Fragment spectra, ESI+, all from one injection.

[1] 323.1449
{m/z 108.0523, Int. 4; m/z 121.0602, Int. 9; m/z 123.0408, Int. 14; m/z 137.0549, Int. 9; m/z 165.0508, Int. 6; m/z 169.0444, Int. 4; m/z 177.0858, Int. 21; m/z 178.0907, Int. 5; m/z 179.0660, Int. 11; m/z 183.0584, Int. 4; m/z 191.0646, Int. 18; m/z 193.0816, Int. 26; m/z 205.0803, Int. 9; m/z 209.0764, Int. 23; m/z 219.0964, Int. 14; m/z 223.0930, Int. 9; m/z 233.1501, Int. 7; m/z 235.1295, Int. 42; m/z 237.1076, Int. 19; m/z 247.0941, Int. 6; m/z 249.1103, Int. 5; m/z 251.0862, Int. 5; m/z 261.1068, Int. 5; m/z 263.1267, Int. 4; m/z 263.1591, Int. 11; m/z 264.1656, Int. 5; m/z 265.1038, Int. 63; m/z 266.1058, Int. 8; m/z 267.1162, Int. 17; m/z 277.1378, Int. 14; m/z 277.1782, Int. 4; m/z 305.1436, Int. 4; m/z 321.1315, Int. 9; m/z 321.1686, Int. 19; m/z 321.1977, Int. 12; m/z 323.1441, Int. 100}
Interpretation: Best ion formula, uncertain: C15H24NaO6+. Possibly formed in the source. Eluted at 12.9 min.

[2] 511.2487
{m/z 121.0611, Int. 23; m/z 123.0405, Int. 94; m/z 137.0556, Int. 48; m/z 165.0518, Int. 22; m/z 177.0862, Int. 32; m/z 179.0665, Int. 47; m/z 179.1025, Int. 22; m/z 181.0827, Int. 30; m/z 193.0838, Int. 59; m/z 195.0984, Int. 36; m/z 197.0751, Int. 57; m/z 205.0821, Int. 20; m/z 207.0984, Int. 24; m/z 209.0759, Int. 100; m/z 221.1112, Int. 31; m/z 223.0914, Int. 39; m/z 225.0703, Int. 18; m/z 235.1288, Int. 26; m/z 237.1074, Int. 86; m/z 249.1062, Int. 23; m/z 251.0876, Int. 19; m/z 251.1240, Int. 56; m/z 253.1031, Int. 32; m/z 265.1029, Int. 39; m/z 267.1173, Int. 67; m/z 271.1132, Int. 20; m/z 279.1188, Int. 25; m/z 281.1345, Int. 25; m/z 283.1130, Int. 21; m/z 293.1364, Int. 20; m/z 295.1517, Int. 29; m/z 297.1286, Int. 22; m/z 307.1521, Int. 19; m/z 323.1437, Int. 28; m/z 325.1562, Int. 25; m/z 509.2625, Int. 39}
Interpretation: Best ion formula, uncertain: C22H35N6O8+. The call may need more than this one scan. Eluted at 12.9 min.
Peak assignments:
m/z 121.0611 C3H9N2O3+
m/z 137.0556 C3H9N2O4+
m/z 177.0862 C6H13N2O4+
m/z 179.1025 C6H15N2O4+
m/z 283.1130 C9H19N2O8+
m/z 297.1286 C10H21N2O8+
m/z 323.1437 C12H23N2O8+
m/z 325.1562 C19H21N2O3+

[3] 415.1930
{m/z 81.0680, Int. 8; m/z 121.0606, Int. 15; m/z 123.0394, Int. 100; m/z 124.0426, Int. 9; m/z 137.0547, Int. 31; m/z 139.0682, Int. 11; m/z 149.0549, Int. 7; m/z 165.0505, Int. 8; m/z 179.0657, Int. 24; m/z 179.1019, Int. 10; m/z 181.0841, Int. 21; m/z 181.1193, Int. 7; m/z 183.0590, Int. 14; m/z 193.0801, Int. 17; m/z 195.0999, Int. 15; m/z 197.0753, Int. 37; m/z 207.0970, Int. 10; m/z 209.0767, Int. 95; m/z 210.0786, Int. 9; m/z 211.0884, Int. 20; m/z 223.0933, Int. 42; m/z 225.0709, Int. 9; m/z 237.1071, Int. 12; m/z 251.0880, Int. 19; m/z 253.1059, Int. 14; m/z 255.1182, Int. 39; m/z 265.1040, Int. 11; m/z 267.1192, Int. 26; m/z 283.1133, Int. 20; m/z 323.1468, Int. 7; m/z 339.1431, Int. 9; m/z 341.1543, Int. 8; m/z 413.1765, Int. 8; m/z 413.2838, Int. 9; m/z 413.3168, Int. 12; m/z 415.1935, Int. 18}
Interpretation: Best ion formula, uncertain: C18H32NaO9+. Another ion of the same compound would help confirm this. Eluted at 12.9 min.

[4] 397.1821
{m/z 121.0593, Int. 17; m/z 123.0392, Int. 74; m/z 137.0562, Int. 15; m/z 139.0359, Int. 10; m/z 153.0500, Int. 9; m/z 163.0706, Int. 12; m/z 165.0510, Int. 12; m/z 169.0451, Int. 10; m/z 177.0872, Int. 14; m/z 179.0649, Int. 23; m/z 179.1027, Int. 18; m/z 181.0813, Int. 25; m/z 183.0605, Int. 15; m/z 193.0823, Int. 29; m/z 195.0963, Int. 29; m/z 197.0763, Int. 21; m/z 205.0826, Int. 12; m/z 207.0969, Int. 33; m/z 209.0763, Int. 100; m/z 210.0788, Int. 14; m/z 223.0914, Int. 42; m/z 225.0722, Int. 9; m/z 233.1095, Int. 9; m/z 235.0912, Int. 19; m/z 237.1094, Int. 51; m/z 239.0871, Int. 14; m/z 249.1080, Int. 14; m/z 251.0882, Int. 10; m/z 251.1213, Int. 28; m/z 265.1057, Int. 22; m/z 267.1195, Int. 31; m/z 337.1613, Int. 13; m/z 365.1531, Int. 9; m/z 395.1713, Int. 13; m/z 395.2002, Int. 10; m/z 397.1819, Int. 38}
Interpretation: Best ion formula, uncertain: C18H30NaO8+. This scan alone may not settle the call. Eluted at 13.0 min.

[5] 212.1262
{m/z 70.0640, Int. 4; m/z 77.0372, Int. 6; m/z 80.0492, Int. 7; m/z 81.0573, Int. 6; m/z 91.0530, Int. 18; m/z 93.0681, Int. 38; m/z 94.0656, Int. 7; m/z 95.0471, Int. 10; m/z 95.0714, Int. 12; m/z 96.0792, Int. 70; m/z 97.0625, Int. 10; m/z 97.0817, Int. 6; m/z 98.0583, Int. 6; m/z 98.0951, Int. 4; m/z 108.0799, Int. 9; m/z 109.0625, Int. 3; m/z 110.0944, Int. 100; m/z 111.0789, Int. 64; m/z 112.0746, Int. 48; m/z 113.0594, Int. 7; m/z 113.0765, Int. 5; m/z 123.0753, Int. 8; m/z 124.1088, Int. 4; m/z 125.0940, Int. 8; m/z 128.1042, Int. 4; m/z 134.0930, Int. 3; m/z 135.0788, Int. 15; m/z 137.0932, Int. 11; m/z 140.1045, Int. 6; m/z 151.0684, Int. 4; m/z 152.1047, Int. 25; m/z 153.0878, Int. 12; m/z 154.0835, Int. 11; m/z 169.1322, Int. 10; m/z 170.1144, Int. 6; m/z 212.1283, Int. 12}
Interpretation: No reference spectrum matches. No formula scored well. Losses from the precursor: C2H4O2 to 152.1047, C2H5NO2 to 137.0932. Low-mass fragments fit 80.0492 C5H6N+. Eluted at 13.1 min.

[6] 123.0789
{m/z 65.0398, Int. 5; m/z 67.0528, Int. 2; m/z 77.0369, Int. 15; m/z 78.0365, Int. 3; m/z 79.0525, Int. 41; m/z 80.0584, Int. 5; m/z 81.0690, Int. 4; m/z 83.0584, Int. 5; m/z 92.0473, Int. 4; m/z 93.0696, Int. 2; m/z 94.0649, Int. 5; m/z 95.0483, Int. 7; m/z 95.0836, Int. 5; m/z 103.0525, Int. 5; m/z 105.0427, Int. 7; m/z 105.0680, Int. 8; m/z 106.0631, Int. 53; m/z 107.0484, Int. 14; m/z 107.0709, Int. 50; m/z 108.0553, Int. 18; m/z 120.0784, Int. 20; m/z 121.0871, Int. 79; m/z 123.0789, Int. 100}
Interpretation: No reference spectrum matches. No formula scored well. Losses from the precursor: H2O to 105.0680, C2H6O to 77.0369. Low-mass fragments fit 108.0553 C5H6N3+, 94.0649 C6H8N+. Eluted at 13.2 min.

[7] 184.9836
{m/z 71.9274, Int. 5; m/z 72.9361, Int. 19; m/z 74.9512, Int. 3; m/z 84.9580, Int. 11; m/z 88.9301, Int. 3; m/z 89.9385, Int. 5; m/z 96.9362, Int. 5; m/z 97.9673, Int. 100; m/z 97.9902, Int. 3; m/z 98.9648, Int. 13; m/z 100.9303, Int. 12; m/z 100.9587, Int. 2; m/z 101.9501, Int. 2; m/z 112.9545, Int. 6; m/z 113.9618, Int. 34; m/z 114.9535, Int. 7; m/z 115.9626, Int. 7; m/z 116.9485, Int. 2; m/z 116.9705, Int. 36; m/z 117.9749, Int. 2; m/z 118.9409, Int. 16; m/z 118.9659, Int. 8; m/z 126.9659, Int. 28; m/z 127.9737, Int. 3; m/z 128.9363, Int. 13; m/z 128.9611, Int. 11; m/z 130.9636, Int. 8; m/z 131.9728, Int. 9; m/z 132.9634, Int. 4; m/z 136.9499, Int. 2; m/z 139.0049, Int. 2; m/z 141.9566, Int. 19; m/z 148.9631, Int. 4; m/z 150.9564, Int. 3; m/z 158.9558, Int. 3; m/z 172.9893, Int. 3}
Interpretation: Reads as inorganic or metal-containing ion. Eluted at 13.3 min.

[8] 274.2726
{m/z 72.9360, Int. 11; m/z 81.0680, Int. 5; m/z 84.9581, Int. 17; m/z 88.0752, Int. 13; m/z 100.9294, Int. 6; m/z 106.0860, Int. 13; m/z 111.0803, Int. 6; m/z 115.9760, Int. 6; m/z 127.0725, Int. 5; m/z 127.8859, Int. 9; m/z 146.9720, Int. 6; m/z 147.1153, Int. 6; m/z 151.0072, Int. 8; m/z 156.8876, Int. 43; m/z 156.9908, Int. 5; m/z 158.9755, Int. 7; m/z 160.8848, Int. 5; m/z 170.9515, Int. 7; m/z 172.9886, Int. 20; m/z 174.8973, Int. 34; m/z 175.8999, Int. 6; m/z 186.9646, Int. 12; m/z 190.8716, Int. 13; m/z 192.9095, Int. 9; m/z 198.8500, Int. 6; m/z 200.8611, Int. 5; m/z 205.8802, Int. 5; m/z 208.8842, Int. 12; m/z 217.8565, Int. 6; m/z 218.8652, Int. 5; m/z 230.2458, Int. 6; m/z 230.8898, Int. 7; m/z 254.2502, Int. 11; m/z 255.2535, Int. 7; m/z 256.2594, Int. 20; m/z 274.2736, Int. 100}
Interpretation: Best ion formula, uncertain: C16H36NO2+. This scan alone may not settle the call. Some main peaks are unassigned, so the spectrum may be mixed. Eluted at 13.3 min.

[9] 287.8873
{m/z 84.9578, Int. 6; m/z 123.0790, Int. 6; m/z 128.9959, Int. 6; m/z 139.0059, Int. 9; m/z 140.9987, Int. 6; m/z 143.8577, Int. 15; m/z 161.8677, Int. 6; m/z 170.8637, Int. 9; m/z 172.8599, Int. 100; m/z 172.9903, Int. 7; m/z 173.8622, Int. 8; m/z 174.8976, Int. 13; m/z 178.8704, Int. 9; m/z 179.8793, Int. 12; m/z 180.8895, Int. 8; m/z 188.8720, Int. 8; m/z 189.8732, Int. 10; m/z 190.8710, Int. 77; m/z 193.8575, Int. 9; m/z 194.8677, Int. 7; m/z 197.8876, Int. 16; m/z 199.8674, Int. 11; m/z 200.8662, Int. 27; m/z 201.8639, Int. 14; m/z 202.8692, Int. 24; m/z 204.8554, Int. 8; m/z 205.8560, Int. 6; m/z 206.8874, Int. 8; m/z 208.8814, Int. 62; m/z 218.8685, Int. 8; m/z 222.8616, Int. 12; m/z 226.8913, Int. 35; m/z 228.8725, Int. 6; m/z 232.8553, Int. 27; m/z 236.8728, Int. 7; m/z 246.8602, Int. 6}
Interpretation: Reads as inorganic or metal-containing ion. Eluted at 13.3 min.

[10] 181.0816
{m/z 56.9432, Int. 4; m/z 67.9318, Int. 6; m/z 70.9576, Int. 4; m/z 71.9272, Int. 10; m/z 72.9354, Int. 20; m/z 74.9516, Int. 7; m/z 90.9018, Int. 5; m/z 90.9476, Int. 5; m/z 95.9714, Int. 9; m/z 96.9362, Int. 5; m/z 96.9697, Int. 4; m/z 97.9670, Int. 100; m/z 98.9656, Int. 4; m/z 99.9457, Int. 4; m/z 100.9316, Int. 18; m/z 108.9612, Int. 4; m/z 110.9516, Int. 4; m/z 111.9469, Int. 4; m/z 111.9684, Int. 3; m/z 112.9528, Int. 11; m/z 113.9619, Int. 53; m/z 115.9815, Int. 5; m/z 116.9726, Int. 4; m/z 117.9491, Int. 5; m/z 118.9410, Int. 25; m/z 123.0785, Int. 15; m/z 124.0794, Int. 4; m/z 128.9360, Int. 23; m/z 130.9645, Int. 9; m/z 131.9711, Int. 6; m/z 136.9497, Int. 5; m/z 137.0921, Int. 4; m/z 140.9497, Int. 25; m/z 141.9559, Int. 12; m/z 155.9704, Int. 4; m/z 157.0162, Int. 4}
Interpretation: Reads as inorganic or metal-containing ion. Eluted at 13.4 min.

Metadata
Source given for the study: food metagenome
Acquired on: maXis
Method: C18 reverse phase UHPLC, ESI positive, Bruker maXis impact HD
Material: not entered
Project: GFOP - Food - Beverage - Data set 1
